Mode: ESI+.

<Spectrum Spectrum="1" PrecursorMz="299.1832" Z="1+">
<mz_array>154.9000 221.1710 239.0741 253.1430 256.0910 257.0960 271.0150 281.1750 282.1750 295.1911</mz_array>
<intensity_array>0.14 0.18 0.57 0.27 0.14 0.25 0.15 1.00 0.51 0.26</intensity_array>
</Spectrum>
Ion formula probably C14H28NaO5+. This ion alone may not settle the call. Some main peaks are unassigned, so the spectrum may be mixed. It comes off at 1.8 min.

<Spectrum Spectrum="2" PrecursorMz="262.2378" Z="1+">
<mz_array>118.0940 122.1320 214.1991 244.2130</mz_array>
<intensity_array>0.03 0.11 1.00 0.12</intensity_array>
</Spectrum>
The ion is C14H32NO3+. A better scan would help confirm this. Some main peaks are unassigned, so the spectrum may be mixed. It comes off at 1.9 min.

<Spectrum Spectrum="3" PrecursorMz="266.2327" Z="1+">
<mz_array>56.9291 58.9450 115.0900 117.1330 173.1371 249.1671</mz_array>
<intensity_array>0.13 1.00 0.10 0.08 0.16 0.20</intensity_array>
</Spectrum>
The ion is C13H32NO4+. A better scan would help confirm this. Some main peaks are unassigned, so the spectrum may be mixed. It comes off at 1.8 min.

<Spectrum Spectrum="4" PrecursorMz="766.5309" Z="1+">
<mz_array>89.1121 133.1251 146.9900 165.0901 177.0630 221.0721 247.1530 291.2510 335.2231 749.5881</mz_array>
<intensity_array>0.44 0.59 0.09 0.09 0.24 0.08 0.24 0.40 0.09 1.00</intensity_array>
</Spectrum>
The ion is C39H76NO13+. A better scan would help confirm this. It comes off at 2.0 min.

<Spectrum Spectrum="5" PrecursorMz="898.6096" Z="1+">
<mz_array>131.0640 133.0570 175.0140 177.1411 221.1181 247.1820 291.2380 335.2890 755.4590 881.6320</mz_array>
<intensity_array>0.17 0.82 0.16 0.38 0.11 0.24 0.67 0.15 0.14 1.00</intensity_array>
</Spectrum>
Ion formula probably C45H88NO16+. A better scan would help confirm this. It comes off at 2.0 min.

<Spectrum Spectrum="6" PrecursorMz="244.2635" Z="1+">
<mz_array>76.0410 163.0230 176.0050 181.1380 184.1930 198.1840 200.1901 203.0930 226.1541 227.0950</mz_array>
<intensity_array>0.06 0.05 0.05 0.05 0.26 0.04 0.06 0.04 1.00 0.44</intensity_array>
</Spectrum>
Ion formula probably C15H34NO+. A better scan would help confirm this. Some main peaks are unassigned, so the spectrum may be mixed. It comes off at 1.9 min.

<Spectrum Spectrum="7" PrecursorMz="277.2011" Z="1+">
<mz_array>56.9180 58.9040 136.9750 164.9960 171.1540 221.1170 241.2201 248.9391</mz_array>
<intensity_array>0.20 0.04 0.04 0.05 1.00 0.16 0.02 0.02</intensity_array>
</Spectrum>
The ion is C14H29O5+. A better scan would help confirm this. Some main peaks are unassigned, so the spectrum may be mixed. It comes off at 1.9 min.

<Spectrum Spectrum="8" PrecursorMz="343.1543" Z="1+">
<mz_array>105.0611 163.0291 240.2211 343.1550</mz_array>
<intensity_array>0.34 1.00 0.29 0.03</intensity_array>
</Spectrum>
Ion formula probably C20H23O5+. A better scan would help confirm this. Some main peaks are unassigned, so the spectrum may be mixed. It comes off at 1.9 min.

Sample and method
Organism or sample type: Komagataella phaffii
Instrument: Orbitrap ID-X
Method: reverse phase, positive mode, MSn (MS3) on Orbitrap ID-X
Material: yeast cells
Data set: Komagataella phaffii lipids RP IDX
Keywords: yeast, RP, lipids
Accession: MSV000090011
